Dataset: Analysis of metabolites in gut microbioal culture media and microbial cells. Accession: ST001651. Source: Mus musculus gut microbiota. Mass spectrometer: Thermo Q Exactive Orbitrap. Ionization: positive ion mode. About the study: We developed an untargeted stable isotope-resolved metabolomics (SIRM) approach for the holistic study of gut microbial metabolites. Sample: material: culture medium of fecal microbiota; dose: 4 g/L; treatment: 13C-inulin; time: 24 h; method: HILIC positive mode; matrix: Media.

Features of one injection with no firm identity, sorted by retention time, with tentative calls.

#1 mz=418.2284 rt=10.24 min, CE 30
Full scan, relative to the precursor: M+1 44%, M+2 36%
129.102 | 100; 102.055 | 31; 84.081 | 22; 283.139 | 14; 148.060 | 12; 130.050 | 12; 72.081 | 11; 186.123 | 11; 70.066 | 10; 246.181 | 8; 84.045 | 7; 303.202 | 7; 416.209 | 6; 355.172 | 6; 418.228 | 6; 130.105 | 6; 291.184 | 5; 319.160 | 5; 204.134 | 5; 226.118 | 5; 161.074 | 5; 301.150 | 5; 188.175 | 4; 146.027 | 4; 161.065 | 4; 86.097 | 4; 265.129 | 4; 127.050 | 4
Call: By mass alone: 130.050 C5H8NO3+, 129.102 C6H13N2O+, 102.055 C4H8NO2+, 84.081 C5H10N+, 84.045 C4H6NO+, 72.081 C4H10N+, 70.066 C4H8N+. Commonly read as 84.081 (lysine or pipecolate immonium), though other structures fit. Formula: undetermined. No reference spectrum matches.

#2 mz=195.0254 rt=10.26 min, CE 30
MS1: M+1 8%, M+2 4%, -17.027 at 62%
122.027 | 100 "C3H8NO2S+"; 120.011 | 40 "C3H6NO2S+"; 151.983 | 35 "C3H6NO2S2+"; 74.007 | 23 "C2H4NS+"; 106.962 | 18 "C2H3OS2+"; 78.968 | 17 "CH3S2+"; 74.024 | 10 "C2H4NO2+"; 178.983 | 8; 105.001 | 8 "C3H5O2S+"; 147.004 | 6 "C4H7N2S2+"; 177.999 | 6 "C5H8NO2S2+"; 76.022 | 4 "C2H6NS+"; 150.004 | 4; 72.081 | 3; 73.029 | 3; 123.030 | 3; 131.993 | 3; 105.978 | 3; 193.010 | 2
Call: Likely formula C5H10N2O2S2 ([M+H]+, ion C5H11N2O2S2+).
Ranked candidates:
- N=CCSSCC(N)C(=O)O as [M+H]+ (in silico) (0.11)
- NC(O)CSSCC(N)C(=O)O as [M+H-H2O]+ (0.03)
- other (0.86)

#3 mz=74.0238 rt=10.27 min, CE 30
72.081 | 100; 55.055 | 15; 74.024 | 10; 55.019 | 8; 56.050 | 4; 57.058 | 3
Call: The ion is C2H4NO2+. May be an in-source fragment. The spectrum may be mixed.

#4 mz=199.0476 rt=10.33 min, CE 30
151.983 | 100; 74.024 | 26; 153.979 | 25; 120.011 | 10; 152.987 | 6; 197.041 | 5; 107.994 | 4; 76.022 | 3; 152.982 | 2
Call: Likely formula C5H12N2O2S2 ([M+H]+, ion C5H13N2O2S2+). Class: Carboxylic acids and derivatives. The selected precursor is its M+2 isotope peak. The spectrum may be mixed.

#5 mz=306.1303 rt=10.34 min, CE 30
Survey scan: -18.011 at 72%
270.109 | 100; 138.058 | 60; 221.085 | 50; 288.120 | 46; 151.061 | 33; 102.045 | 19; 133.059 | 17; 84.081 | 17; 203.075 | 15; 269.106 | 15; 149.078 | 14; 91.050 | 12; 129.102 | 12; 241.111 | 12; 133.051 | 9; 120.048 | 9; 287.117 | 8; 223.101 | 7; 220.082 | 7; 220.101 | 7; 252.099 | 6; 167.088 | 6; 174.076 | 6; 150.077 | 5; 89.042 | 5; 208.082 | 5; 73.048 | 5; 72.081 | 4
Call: Neutral losses: H2O to 288.120, 2 H2O to 270.109. By mass alone: 151.061 C6H7N4O+, 150.077 C6H8N5+, 133.051 C6H5N4+, 129.102 C6H13N2O+, 84.081 C5H10N+. Commonly read as 84.081 (lysine or pipecolate immonium), though other structures fit. Formula: undetermined. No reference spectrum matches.

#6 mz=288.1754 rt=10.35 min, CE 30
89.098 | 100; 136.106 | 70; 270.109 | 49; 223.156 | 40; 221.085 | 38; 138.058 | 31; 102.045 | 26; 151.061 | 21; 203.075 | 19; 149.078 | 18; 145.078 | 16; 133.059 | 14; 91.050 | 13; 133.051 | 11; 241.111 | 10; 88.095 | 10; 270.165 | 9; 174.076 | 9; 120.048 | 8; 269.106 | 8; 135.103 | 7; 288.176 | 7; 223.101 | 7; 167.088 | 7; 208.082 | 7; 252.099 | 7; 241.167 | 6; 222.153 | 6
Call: Formula: undetermined. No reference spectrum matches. The spectrum may be mixed.

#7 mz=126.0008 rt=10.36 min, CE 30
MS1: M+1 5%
54.035 | 100 "C3H4N+"; 98.006 | 38 "C4H4NS+"; 126.001 | 9 "precursor"; 78.018 | 4; 124.087 | 4; 55.038 | 3; 98.060 | 3; 124.039 | 3; 84.081 | 3; 70.066 | 3; 109.076 | 2; 60.992 | 2
Call: Best ion formula, uncertain: C5H4NOS+. This ion alone may not settle the call.

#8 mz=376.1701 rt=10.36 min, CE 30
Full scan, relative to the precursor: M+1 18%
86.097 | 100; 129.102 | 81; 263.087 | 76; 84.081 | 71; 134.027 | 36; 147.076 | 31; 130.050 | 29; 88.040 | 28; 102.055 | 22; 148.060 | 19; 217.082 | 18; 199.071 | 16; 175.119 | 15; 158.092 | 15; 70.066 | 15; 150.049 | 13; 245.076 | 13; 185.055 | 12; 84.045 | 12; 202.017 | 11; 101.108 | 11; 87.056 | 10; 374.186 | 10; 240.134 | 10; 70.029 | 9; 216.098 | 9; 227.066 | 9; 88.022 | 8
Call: By mass alone: 158.092 C6H12N3O2+, 147.076 C5H11N2O3+, 130.050 C5H8NO3+, 129.102 C6H13N2O+, 102.055 C4H8NO2+, 101.108 C5H13N2+, 88.040 C3H6NO2+, 87.056 C3H7N2O+, 86.097 C5H12N+, 84.081 C5H10N+, 84.045 C4H6NO+, 70.066 C4H8N+, 70.029 C3H4NO+. Commonly read as 86.097 (leucine or isoleucine immonium), 84.081 (lysine or pipecolate immonium), though other structures fit. Formula: undetermined. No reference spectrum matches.
